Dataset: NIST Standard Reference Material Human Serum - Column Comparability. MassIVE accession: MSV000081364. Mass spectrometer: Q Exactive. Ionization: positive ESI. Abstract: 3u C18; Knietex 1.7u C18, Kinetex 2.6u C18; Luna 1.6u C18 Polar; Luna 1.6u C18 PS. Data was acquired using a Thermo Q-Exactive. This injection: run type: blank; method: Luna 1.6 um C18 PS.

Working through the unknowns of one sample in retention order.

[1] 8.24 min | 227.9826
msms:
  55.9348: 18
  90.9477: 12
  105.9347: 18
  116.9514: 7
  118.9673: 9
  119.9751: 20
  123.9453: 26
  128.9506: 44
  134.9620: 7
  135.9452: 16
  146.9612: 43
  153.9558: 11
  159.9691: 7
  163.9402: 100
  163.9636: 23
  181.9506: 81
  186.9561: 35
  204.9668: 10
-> Reads as inorganic or metal-containing ion. Estimated probability 0.80.

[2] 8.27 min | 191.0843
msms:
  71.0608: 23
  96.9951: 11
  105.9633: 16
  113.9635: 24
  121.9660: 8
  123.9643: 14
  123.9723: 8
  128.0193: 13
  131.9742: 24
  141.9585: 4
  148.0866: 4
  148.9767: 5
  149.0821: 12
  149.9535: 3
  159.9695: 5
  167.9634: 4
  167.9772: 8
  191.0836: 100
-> No formula scored well. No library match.

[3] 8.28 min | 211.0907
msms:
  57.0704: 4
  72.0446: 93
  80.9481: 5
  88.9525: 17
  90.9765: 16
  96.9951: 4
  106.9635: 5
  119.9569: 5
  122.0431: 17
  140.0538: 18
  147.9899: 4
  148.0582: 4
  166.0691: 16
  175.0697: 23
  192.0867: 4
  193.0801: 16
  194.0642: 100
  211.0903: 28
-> Precursor loses NH3 to 194.0642, H2O to 193.0801, 2 H2O to 175.0697, CH3NO to 166.0691. Ranked ion formulas (unconfirmed): C10H15N2OS+ 0.48. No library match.
